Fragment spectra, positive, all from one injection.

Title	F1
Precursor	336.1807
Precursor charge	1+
336.1812 ... 999 = precursor, 319.1285 ... 41, 318.1770 ... 49, 318.1353 ... 40, 318.0976 ... 24,
304.1418 ... 20, 291.1358 ... 14, 290.1454 ... 15, 290.1080 ... 14, 283.0810 ... 17,
255.0861 ... 14, 190.1077 ... 17 = C8H16NO4+ (C10H10O lost), 180.1017 ... 24 = C10H14NO2+ (C8H12O3 lost), 176.0921 ... 113 = C7H14NO4+ (C11H12O lost), 162.1129 ... 39 = C7H16NO3+ (C11H10O2 lost),
160.0973 ... 22 = C7H14NO3+ (C11H12O2 lost), 152.0704 ... 14 = C8H10NO2+ (C10H16O3 lost), 149.0598 ... 17 = C9H9O2+ (C9H17NO3 lost), 144.0656 ... 16 = C6H10NO3+ (C12H16O2 lost), 140.0707 ... 23 = C7H10NO2+ (C11H16O3 lost),
128.0708 ... 19 = C6H10NO2+, 127.0389 ... 16 = C6H7O3+, 113.0597 ... 14 = C6H9O2+, 111.0439 ... 31 = C6H7O2+, 110.0603 ... 28 = C6H8NO+,
109.0649 ... 15 = C7H9O+, 101.0600 ... 32 = C5H9O2+, 100.0757 ... 14 = C5H10NO+, 99.0443 ... 24 = C5H7O2+, 98.0601 ... 18 = C5H8NO+,
97.0648 ... 14 = C6H9O+, 97.0286 ... 24 = C5H5O2+, 95.0493 ... 17 = C6H7O+, 87.0443 ... 19 = C4H7O2+, 85.0285 ... 18 = C4H5O2+,
83.0492 ... 23 = C5H7O+
Best ion formula, uncertain: C18H26NO5+. Estimated probability 0.86. tR 96 s.

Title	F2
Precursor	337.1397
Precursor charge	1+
337.1403 ... 999 = precursor, 320.1576 ... 29, 320.1176 ... 79, 319.1653 ... 52, 319.1292 ... 250 = C16H19N2O5+ (H2O lost),
319.0923 ... 76, 305.1143 ... 24 = C15H17N2O5+ (CH4O lost), 301.1177 ... 64 = C16H17N2O4+ (2 H2O lost), 293.1508 ... 30, 291.1337 ... 60 = C15H19N2O4+ (CH2O2 lost),
291.0967 ... 46, 277.1181 ... 36 = C14H17N2O4+ (C2H4O2 lost), 275.1400 ... 50 = C15H19N2O3+ (CH2O3 lost), 273.1214 ... 35 = C12H19NO6+•, 177.0927 ... 26,
169.0497 ... 32 = C8H9O4+ (C8H12N2O2 lost), 161.0965 ... 26 = C11H13O+ (C5H8N2O5 lost), 147.0806 ... 30 = C10H11O+ (C6H10N2O5 lost), 143.0704 ... 26 = C7H11O3+ (C9H10N2O3 lost), 139.0393 ... 29 = C7H7O3+ (C9H14N2O3 lost),
138.0551 ... 30 = C7H8NO2+ (C9H13NO4 lost), 127.0390 ... 30 = C6H7O3+, 125.0601 ... 26 = C7H9O2+, 124.0758 ... 29 = C7H10NO+, 123.0805 ... 25 = C8H11O+,
119.0856 ... 28 = C9H11+, 113.0596 ... 29 = C6H9O2+, 111.0440 ... 52 = C6H7O2+, 110.0600 ... 33 = C6H8NO+, 109.0646 ... 32 = C7H9O+,
101.0598 ... 36 = C5H9O2+, 99.0441 ... 66 = C5H7O2+, 95.0491 ... 38 = C6H7O+, 87.0442 ... 44 = C4H7O2+, 85.0285 ... 74 = C4H5O2+,
83.0494 ... 42 = C5H7O+
Ion C16H21N2O6+, likely [M+H]+ of C16H20N2O6; structure open. Estimated probability 0.83. tR 103 s.

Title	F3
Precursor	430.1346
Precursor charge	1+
413.1038 ... 489, 395.1371 ... 382, 395.0934 ... 999, 386.2094 ... 333, 377.1241 ... 459,
377.0875 ... 722 = C18H17O9+ (2 H2O + NH3 lost), 367.1016 ... 488 = C17H19O9+ (CH5NO2 lost), 359.1135 ... 294, 359.0757 ... 221 = C18H15O8+ (H9NO3 lost), 349.1297 ... 224,
349.0923 ... 673 = C17H17O8+ (CH7NO3 lost), 331.1185 ... 392, 331.0810 ... 445 = C17H15O7+ (CH9NO4 lost), 321.0978 ... 271 = C16H17O7+ (C2H7NO4 lost), 313.1082 ... 245,
313.0704 ... 170 = C17H13O6+ (CH11NO5 lost), 305.1036 ... 165, 303.1225 ... 175 = C17H19O5+ (CH5NO6 lost), 303.0874 ... 362 = C16H15O6+ (C2H9NO5 lost), 285.1103 ... 186,
285.0815 ... 163 = C9H17O10+ (C9H7NO lost), 259.0960 ... 249 = C15H15O4+ (C3H9NO7 lost), 243.1017 ... 179 = C15H15O3+ (C3H9NO8 lost), 241.0870 ... 163 = C15H13O3+ (C3H11NO8 lost), 215.1071 ... 182 = C14H15O2+,
169.0499 ... 285 = C8H9O4+, 159.0655 ... 686 = C7H11O4+, 155.0341 ... 266 = C7H7O4+, 141.0548 ... 377 = C7H9O3+, 127.0390 ... 550 = C6H7O3+,
111.0442 ... 411 = C6H7O2+, 99.0441 ... 354 = C5H7O2+, 97.0285 ... 338 = C5H5O2+, 87.0442 ... 231 = C4H7O2+, 85.0286 ... 482 = C4H5O2+,
81.0337 ... 180 = C5H5O+
Ion C18H24NO11+, likely [M+NH4]+ of C18H20O11; structure open. Estimated probability 0.96. tR 97 s.

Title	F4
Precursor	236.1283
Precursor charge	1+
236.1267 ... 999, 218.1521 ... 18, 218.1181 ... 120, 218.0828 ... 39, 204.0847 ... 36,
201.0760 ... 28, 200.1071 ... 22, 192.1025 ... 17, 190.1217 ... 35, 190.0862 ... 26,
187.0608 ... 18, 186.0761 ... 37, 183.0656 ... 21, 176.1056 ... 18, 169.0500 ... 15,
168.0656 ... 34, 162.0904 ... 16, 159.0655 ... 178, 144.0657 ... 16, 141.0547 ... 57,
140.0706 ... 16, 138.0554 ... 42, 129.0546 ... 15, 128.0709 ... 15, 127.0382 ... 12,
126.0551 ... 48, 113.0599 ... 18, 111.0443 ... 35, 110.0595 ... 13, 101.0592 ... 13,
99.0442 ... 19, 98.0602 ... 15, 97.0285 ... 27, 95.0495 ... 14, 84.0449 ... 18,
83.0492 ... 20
Mass differences fit H2O to 218.1181, CH2O2 to 190.1217, C2H6O to 190.0862, C5H8 to 168.0656. Small ions: 168.0656 C8H10NO3+, 144.0657 C6H10NO3+, 141.0547 C7H9O3+, 140.0706 C7H10NO2+, 138.0554 C7H8NO2+, 129.0546 C6H9O3+, 128.0709 C6H10NO2+, 126.0551 C6H8NO2+, 113.0599 C6H9O2+, 111.0443 C6H7O2+, 99.0442 C5H7O2+, 98.0602 C5H8NO+, 97.0285 C5H5O2+, 95.0495 C6H7O+, 84.0449 C4H6NO+, 83.0492 C5H7O+. Formula: undetermined. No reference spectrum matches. tR 84 s.

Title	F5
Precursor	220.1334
220.1333 ... 999 = precursor, 202.1227 ... 48 = C13H16NO+ (H2O lost), 202.0863 ... 16, 188.0919 ... 197, 174.0903 ... 17,
170.0813 ... 792, 156.0657 ... 95, 152.0708 ... 79 = C8H10NO2+ (C5H8 lost), 146.0812 ... 40, 142.0865 ... 24,
138.0551 ... 44 = C7H8NO2+ (C6H10 lost), 132.1019 ... 27, 129.0548 ... 24, 128.0707 ... 678 = C6H10NO2+ (C7H8 lost), 126.0551 ... 220 = C6H8NO2+ (C7H10 lost),
124.0760 ... 17, 114.0551 ... 85 = C5H8NO2+ (C8H10 lost), 111.0442 ... 389 = C6H7O2+ (C7H11N lost), 110.0602 ... 112 = C6H8NO+ (C7H10O lost), 100.0757 ... 29,
99.0442 ... 21, 98.0602 ... 47 = C5H8NO+ (C8H10O lost), 97.0285 ... 42 = C5H5O2+ (C8H13N lost), 96.0445 ... 53 = C5H6NO+ (C8H12O lost), 88.0758 ... 17,
86.0602 ... 55 = C4H8NO+ (C9H10O lost), 85.0285 ... 17, 84.0446 ... 130 = C4H6NO+ (C9H12O lost), 83.0493 ... 114 = C5H7O+ (C8H11NO lost), 82.0654 ... 61 = C5H8N+ (C8H10O2 lost)
Ion C13H18NO2+, likely [M+H]+ of C13H17NO2; structure open. Estimated probability 0.80. tR 91 s.

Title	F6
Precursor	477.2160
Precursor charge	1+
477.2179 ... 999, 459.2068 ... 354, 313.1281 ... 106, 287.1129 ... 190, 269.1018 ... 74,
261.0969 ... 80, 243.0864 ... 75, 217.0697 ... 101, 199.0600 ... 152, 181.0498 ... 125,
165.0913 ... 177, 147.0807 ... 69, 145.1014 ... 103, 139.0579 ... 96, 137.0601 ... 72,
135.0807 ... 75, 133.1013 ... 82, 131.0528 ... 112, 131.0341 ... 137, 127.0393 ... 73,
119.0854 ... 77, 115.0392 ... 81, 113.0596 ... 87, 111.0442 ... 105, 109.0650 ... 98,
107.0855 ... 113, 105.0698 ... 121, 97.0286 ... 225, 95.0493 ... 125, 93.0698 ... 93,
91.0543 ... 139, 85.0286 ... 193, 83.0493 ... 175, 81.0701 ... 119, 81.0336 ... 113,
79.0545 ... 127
Mass differences fit H2O to 459.2068. Tentative formulas, best first: C22H39O7P2+ 0.63. The first would be C22H38O7P2 as [M+H]+. If C22H39O7P2+: fragments: 459.2068 C22H37O6P2+, 181.0498 C9H9O4+, 165.0913 C10H13O2+, 147.0807 C10H11O+, 145.1014 C11H13+, 137.0601 C8H9O2+, 135.0807 C9H11O+, 133.1013 C10H13+, 131.0341 C5H7O4+, 127.0393 C6H7O3+, 119.0854 C9H11+, 115.0392 C5H7O3+, 113.0596 C6H9O2+, 111.0442 C6H7O2+, 109.0650 C7H9O+, 107.0855 C8H11+, 105.0698 C8H9+, 97.0286 C5H5O2+, 95.0493 C6H7O+, 93.0698 C7H9+, 91.0543 C7H7+, 85.0286 C4H5O2+, 83.0493 C5H7O+, 81.0701 C6H9+, 81.0336 C5H5O+, 79.0545 C6H7+. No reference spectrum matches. tR 60 s.

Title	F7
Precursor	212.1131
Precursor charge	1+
195.1229 ... 23, 180.0863 ... 30, 177.0762 ... 23, 163.0602 ... 343 = C6H11O5+ (CH7NO lost), 159.0652 ... 53 = C7H11O4+ (2 H2O + NH3 lost),
145.0496 ... 628 = C6H9O4+ (CH9NO2 lost), 129.0546 ... 22, 127.0390 ... 661 = C6H7O3+ (CH11NO3 lost), 126.0914 ... 36, 117.0547 ... 20,
115.0390 ... 38, 109.0285 ... 35, 103.0391 ... 29, 99.0441 ... 119 = C5H7O2+ (C2H11NO4 lost), 97.0285 ... 262 = C5H5O2+ (C2H13NO4 lost),
91.0390 ... 379 = C3H7O3+ (C4H11NO3 lost), 89.0598 ... 35, 87.0442 ... 53 = C4H7O2+ (C3H11NO4 lost), 85.0285 ... 999 = C4H5O2+ (C3H13NO4 lost), 81.0337 ... 27
[M+NH4]+ of C7H14O6; a weak lead is Methyl beta-galactoside, COC1OC(CO)C(O)C(O)C1O or something close to it. Estimated probability 0.51. tR 49 s.
Structure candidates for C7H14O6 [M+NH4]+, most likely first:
- 0.51 Methyl beta-galactoside, COC1OC(CO)C(O)C(O)C1O
- 0.11 1-(5-hydroxy-4-methoxy-1,3-dioxan-2-yl)ethane-1,2-diol, COC1OC(C(O)CO)OCC1O
- 0.38 other

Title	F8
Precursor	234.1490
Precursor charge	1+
234.1489 ... 999 = precursor, 217.1074 ... 122, 216.1023 ... 41, 202.1074 ... 137, 199.0965 ... 167,
188.1066 ... 31 = C12H14NO+ (C2H6O lost), 184.0968 ... 71, 181.0859 ... 109, 173.0814 ... 21, 170.0813 ... 36,
167.0702 ... 37, 163.0752 ... 27 = C10H11O2+ (C4H9N lost), 160.0969 ... 44, 157.0859 ... 18, 153.0910 ... 21 = C9H13O2+ (C5H7N lost),
152.0705 ... 69 = C8H10NO2+ (C6H10 lost), 143.0704 ... 20, 142.0863 ... 155 = C7H12NO2+ (C7H8 lost), 140.0705 ... 53 = C7H10NO2+ (C7H10 lost), 135.0805 ... 29 = C9H11O+ (C5H9NO lost),
128.0706 ... 51 = C6H10NO2+ (C8H10 lost), 126.0551 ... 24 = C6H8NO2+ (C8H12 lost), 125.0598 ... 76 = C7H9O2+ (C7H11N lost), 124.0758 ... 37 = C7H10NO+ (C7H10O lost), 114.0553 ... 17 = C5H8NO2+ (C9H12 lost),
113.0598 ... 25 = C6H9O2+ (C8H11N lost), 111.0441 ... 60 = C6H7O2+ (C8H13N lost), 110.0601 ... 70 = C6H8NO+ (C8H12O lost), 100.0757 ... 35 = C5H10NO+ (C9H10O lost), 99.0441 ... 60 = C5H7O2+ (C9H13N lost),
98.0601 ... 39 = C5H8NO+ (C9H12O lost), 97.0648 ... 34 = C6H9O+ (C8H11NO lost), 95.0492 ... 22 = C6H7O+ (C8H13NO lost), 93.0700 ... 22 = C7H9+ (C7H11NO2 lost), 84.0445 ... 23 = C4H6NO+ (C10H14O lost),
83.0493 ... 56 = C5H7O+ (C9H13NO lost)
Ion formula C14H20NO2+; adduct and structure open. This scan alone may not settle the call. Estimated probability 0.98. tR 104 s.

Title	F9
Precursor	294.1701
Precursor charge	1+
294.1707 ... 999 = precursor, 277.1187 ... 26, 276.1653 ... 22, 276.1212 ... 46, 276.0877 ... 19,
262.1293 ... 107, 248.1274 ... 17 = C14H18NO3+ (C2H6O lost), 244.1180 ... 45, 234.1486 ... 15 = C14H20NO2+ (C2H4O2 lost), 226.1073 ... 13 = C11H16NO4+ (C5H8 lost),
220.0967 ... 12 = C12H14NO3+ (C4H10O lost), 184.0970 ... 27 = C9H14NO3+ (C7H10O lost), 181.0494 ... 13 = C9H9O4+ (C7H15N lost), 169.0497 ... 12 = C8H9O4+ (C8H15N lost), 167.0704 ... 12 = C9H11O3+ (C7H13NO lost),
160.0970 ... 12 = C7H14NO3+ (C9H10O lost), 157.0498 ... 20 = C7H9O4+ (C9H15N lost), 141.0548 ... 16 = C7H9O3+ (C9H15NO lost), 140.0706 ... 17 = C7H10NO2+ (C9H14O2 lost), 129.0546 ... 13 = C6H9O3+ (C10H15NO lost),
127.0393 ... 20 = C6H7O3+ (C10H17NO lost), 126.0550 ... 12 = C6H8NO2+ (C10H16O2 lost), 124.0759 ... 22 = C7H10NO+ (C9H14O3 lost), 120.0659 ... 16 = C4H10NO3+ (C12H14O lost), 113.0598 ... 18 = C6H9O2+ (C10H15NO2 lost),
111.0442 ... 26 = C6H7O2+ (C10H17NO2 lost), 110.0603 ... 15 = C6H8NO+ (C10H16O3 lost), 101.0598 ... 60 = C5H9O2+ (C11H15NO2 lost), 99.0443 ... 23 = C5H7O2+ (C11H17NO2 lost), 98.0603 ... 21 = C5H8NO+ (C11H16O3 lost),
97.0286 ... 21 = C5H5O2+ (C11H19NO2 lost), 95.0493 ... 18 = C6H7O+ (C10H17NO3 lost), 87.0442 ... 16 = C4H7O2+, 85.0286 ... 28 = C4H5O2+, 83.0493 ... 31 = C5H7O+,
75.0444 ... 14 = C3H7O2+
Best ion formula, uncertain: C16H24NO4+. Estimated probability 0.75. tR 85 s.

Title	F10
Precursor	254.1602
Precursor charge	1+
237.0954 ... 140, 236.1267 ... 100, 236.0545 ... 95, 219.0854 ... 221, 205.0713 ... 178,
201.0760 ... 346, 187.0603 ... 422, 183.0652 ... 198, 183.0291 ... 271, 171.0654 ... 148,
169.0497 ... 618, 159.0656 ... 151 = C7H11O4+ (C3H13NO2 lost), 157.0500 ... 109, 155.0343 ... 97, 151.0392 ... 173,
145.0498 ... 212, 141.0547 ... 950 = C7H9O3+ (C3H15NO3 lost), 139.0389 ... 162 = C7H7O3+ (C3H17NO3 lost), 129.0546 ... 83 = C6H9O3+ (C4H15NO3 lost), 127.0391 ... 999 = C6H7O3+ (C4H17NO3 lost),
126.0915 ... 133, 123.0441 ... 208 = C7H7O2+ (C3H17NO4 lost), 115.0390 ... 84 = C5H7O3+ (C5H17NO3 lost), 113.0599 ... 92 = C6H9O2+ (C4H15NO4 lost), 113.0235 ... 140 = C5H5O3+ (C5H19NO3 lost),
111.0441 ... 158 = C6H7O2+ (C4H17NO4 lost), 109.0285 ... 163 = C6H5O2+ (C4H19NO4 lost), 103.0391 ... 87 = C4H7O3+ (C6H17NO3 lost), 101.0236 ... 100 = C4H5O3+ (C6H19NO3 lost), 99.0441 ... 266 = C5H7O2+ (C5H17NO4 lost),
97.0285 ... 463 = C5H5O2+ (C5H19NO4 lost), 95.0491 ... 188 = C6H7O+ (C4H17NO5 lost), 87.0442 ... 141 = C4H7O2+ (C6H17NO4 lost), 85.0286 ... 271 = C4H5O2+ (C6H19NO4 lost), 83.0494 ... 133 = C5H7O+ (C5H17NO5 lost),
81.0337 ... 210 = C5H5O+ (C5H19NO5 lost)
Ion C10H24NO6+, likely [M+NH4]+ of C10H20O6; structure open. This scan alone may not settle the call. Estimated probability 0.86. tR 54 s.

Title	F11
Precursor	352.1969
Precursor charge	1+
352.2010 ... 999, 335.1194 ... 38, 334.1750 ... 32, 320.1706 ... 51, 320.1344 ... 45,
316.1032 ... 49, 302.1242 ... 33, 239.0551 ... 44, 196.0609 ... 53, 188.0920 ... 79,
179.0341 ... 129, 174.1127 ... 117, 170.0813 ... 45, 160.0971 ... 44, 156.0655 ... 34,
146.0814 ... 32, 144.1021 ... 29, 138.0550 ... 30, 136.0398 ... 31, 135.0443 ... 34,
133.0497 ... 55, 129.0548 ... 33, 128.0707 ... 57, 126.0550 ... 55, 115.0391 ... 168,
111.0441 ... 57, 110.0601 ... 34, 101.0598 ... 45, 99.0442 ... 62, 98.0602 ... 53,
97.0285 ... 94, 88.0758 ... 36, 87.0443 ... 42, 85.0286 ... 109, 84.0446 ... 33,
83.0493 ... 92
Mass differences fit CH4O to 320.1706. Small ions: 174.1127 C8H16NO3+, 160.0971 C7H14NO3+, 146.0814 C6H12NO3+, 144.1021 C7H14NO2+, 138.0550 C7H8NO2+, 133.0497 C5H9O4+, 129.0548 C6H9O3+, 128.0707 C6H10NO2+, 126.0550 C6H8NO2+, 115.0391 C5H7O3+, 111.0441 C6H7O2+, 110.0601 C6H8NO+, 101.0598 C5H9O2+, 99.0442 C5H7O2+, 98.0602 C5H8NO+, 97.0285 C5H5O2+, 88.0758 C4H10NO+, 87.0443 C4H7O2+, 85.0286 C4H5O2+, 84.0446 C4H6NO+, 83.0493 C5H7O+. Formula: undetermined. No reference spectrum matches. tR 57 s.

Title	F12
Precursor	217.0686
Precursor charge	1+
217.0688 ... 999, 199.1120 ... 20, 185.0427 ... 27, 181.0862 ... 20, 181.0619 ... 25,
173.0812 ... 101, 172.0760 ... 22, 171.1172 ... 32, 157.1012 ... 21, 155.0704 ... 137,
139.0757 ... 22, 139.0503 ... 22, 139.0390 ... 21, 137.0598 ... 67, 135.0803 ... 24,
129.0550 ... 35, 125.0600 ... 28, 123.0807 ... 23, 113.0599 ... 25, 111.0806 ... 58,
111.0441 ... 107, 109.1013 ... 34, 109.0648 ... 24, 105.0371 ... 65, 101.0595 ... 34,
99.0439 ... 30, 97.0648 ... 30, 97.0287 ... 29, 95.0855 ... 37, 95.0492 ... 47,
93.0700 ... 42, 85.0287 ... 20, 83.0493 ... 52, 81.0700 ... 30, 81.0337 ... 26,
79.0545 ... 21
Ion C7H14NaO6+, likely [M+Na]+ of C7H14O6; structure open. tR 50 s.

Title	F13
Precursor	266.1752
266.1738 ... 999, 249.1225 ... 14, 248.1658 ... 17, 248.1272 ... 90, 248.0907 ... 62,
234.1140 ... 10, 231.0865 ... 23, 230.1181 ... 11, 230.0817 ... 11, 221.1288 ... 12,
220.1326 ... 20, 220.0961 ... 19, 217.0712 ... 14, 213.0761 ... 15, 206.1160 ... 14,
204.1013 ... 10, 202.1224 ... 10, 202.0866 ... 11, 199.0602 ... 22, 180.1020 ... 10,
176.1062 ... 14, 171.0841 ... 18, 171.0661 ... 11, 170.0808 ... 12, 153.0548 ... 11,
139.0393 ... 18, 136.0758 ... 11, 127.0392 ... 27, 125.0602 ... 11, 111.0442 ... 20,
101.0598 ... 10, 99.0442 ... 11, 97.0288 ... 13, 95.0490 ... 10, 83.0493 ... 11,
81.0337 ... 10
Best ion formula, uncertain: C15H24NO3+. tR 91 s.

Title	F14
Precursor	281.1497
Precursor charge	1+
281.1512 ... 999 = precursor, 264.1221 ... 29, 264.0860 ... 20, 263.1393 ... 176 = C14H19N2O3+ (H2O lost), 263.1033 ... 82,
245.1295 ... 125 = C14H17N2O2+ (2 H2O lost), 245.0912 ... 13, 236.0917 ... 15 = C12H14NO4+ (C2H7N lost), 235.1465 ... 13, 235.1119 ... 26,
219.1140 ... 15, 217.1231 ... 17, 189.0910 ... 13 = C12H13O2+ (C2H8N2O2 lost), 175.1117 ... 21 = C12H15O+ (C2H6N2O3 lost), 175.0754 ... 13 = C11H11O2+ (C3H10N2O2 lost),
161.0964 ... 14 = C11H13O+ (C3H8N2O3 lost), 147.0918 ... 37 = C9H11N2+ (C5H10O4 lost), 139.0394 ... 18 = C7H7O3+ (C7H14N2O lost), 133.1012 ... 12 = C10H13+ (C4H8N2O4 lost), 127.0392 ... 51 = C6H7O3+ (C8H14N2O lost),
125.0599 ... 14 = C7H9O2+ (C7H12N2O2 lost), 123.0796 ... 21 = C8H11O+ (C6H10N2O3 lost), 119.0856 ... 17 = C9H11+ (C5H10N2O4 lost), 111.0440 ... 25 = C6H7O2+ (C8H14N2O2 lost), 109.0650 ... 21 = C7H9O+ (C7H12N2O3 lost),
107.0856 ... 14 = C8H11+ (C6H10N2O4 lost), 97.0648 ... 14 = C6H9O+ (C8H12N2O3 lost), 97.0285 ... 15 = C5H5O2+ (C9H16N2O2 lost), 95.0856 ... 14 = C7H11+ (C7H10N2O4 lost), 95.0493 ... 18 = C6H7O+ (C8H14N2O3 lost),
93.0699 ... 13 = C7H9+ (C7H12N2O4 lost), 91.0543 ... 12 = C7H7+ (C7H14N2O4 lost), 87.0442 ... 30 = C4H7O2+ (C10H14N2O2 lost), 85.0285 ... 15 = C4H5O2+ (C10H16N2O2 lost), 83.0494 ... 19 = C5H7O+ (C9H14N2O3 lost),
81.0702 ... 13 = C6H9+
Ion formula C14H21N2O4+; adduct and structure open. This scan alone may not settle the call. Estimated probability 0.98. tR 79 s.

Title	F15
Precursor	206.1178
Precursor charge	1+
206.1178 ... 999 = precursor, 188.1072 ... 67 = C12H14NO+ (H2O lost), 188.0914 ... 27, 188.0716 ... 19, 178.1223 ... 16 = C11H16NO+ (CO lost),
178.0842 ... 11, 174.1130 ... 24, 174.0769 ... 38, 171.0653 ... 17, 160.1118 ... 22 = C11H14N+ (CH2O2 lost),
157.0496 ... 12, 156.0657 ... 114, 146.0813 ... 95, 142.0500 ... 41, 133.0284 ... 12 = C8H5O2+ (C4H11N lost),
132.0657 ... 77, 129.0546 ... 14, 128.0707 ... 122 = C6H10NO2+ (C6H6 lost), 127.0392 ... 11, 125.0600 ... 11 = C7H9O2+ (C5H7N lost),
118.0865 ... 15 = C5H12NO2+ (C7H4 lost), 114.0551 ... 76 = C5H8NO2+ (C7H8 lost), 113.0598 ... 11 = C6H9O2+ (C6H7N lost), 111.0442 ... 21 = C6H7O2+ (C6H9N lost), 104.0708 ... 19 = C4H10NO2+ (C8H6 lost),
100.0759 ... 13 = C5H10NO+ (C7H6O lost), 100.0395 ... 24 = C4H6NO2+ (C8H10 lost), 99.0443 ... 12 = C5H7O2+ (C7H9N lost), 98.0601 ... 21 = C5H8NO+ (C7H8O lost), 97.0285 ... 29 = C5H5O2+ (C7H11N lost),
96.0445 ... 27 = C5H6NO+ (C7H10O lost), 88.0759 ... 21 = C4H10NO+ (C8H6O lost), 87.0443 ... 13 = C4H7O2+ (C8H9N lost), 86.0602 ... 34 = C4H8NO+ (C8H8O lost), 85.0286 ... 16 = C4H5O2+ (C8H11N lost),
83.0494 ... 14 = C5H7O+ (C7H9NO lost)
Best ion formula, uncertain: C12H16NO2+. Estimated probability 0.75. tR 84 s.

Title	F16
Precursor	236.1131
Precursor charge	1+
218.1508 ... 120, 218.1186 ... 676, 218.1010 ... 119, 218.0807 ... 161, 204.0868 ... 999 = C8H14NO5+ (CH4O lost),
201.0756 ... 148 = C9H13O5+ (H2O + NH3 lost), 200.1075 ... 145, 190.1219 ... 170, 190.0861 ... 149, 187.0604 ... 132 = C8H11O5+ (CH7NO lost),
186.0762 ... 451 = C8H12NO4+ (CH6O2 lost), 176.1062 ... 215, 176.0908 ... 157, 168.0656 ... 441 = C8H10NO3+ (CH8O3 lost), 159.0654 ... 881 = C7H11O4+ (C2H7NO2 lost),
158.0813 ... 133 = C7H12NO3+ (C2H6O3 lost), 144.0656 ... 405 = C6H10NO3+ (C3H8O3 lost), 142.0498 ... 153 = C6H8NO3+ (C3H10O3 lost), 141.0547 ... 257 = C7H9O3+ (C2H9NO3 lost), 140.0708 ... 154 = C7H10NO2+ (C2H8O4 lost),
138.0551 ... 563 = C7H8NO2+ (C2H10O4 lost), 130.0498 ... 197 = C5H8NO3+ (C4H10O3 lost), 129.0545 ... 125 = C6H9O3+ (C3H9NO3 lost), 128.0708 ... 430 = C6H10NO2+ (C3H8O4 lost), 126.0551 ... 585 = C6H8NO2+ (C3H10O4 lost),
116.0706 ... 227 = C5H10NO2+ (C4H8O4 lost), 111.0442 ... 503 = C6H7O2+ (C3H11NO4 lost), 110.0601 ... 320 = C6H8NO+ (C3H10O5 lost), 99.0441 ... 126 = C5H7O2+ (C4H11NO4 lost), 98.0601 ... 289 = C5H8NO+ (C4H10O5 lost),
97.0285 ... 174 = C5H5O2+ (C4H13NO4 lost), 88.0395 ... 132 = C3H6NO2+ (C6H12O4 lost), 86.0603 ... 216 = C4H8NO+ (C5H10O5 lost), 84.0446 ... 222 = C4H6NO+ (C5H12O5 lost), 83.0493 ... 211 = C5H7O+ (C4H11NO5 lost),
76.0396 ... 125 = C2H6NO2+ (C7H12O4 lost)
Ion C9H18NO6+, likely [M+H]+ of C9H17NO6; structure open. Estimated probability 0.75. tR 66 s.

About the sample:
Source given for the study: environmental samples
MS platform: Q Exactive
Study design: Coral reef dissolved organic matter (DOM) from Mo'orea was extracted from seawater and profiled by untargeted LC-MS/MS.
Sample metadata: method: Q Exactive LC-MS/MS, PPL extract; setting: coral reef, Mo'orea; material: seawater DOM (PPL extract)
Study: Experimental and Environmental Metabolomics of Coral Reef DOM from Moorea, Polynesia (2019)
